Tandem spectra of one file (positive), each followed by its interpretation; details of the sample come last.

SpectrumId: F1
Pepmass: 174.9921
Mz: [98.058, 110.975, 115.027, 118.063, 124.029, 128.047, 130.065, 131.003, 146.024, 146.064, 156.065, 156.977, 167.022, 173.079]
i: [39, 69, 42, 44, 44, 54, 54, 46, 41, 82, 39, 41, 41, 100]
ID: Neutral losses: CH2O2 + H2O to 110.975. Retention 0.5 min.

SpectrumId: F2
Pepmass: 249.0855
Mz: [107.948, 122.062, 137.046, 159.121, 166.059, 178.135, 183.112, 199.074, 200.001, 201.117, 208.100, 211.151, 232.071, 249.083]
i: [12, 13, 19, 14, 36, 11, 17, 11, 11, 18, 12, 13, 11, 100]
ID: Tentative composition C10H14N2NaO4+. Another ion of the same compound would help confirm this. Retention 0.7 min.

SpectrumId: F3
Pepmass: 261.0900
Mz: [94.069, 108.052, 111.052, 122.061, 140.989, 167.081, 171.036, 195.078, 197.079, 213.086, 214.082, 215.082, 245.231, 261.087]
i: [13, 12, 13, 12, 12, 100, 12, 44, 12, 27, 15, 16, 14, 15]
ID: Neutral losses: CH2O2 to 215.082, CH4S to 213.086. Ranked ion formulas (unconfirmed): C10H17N2O4S+, score 0.21. Retention 1.1 min.

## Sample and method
Source given for the study: mixed oral bacterial isolates
Mass spectrometer: maXis
Material: biofilm extract
Dataset: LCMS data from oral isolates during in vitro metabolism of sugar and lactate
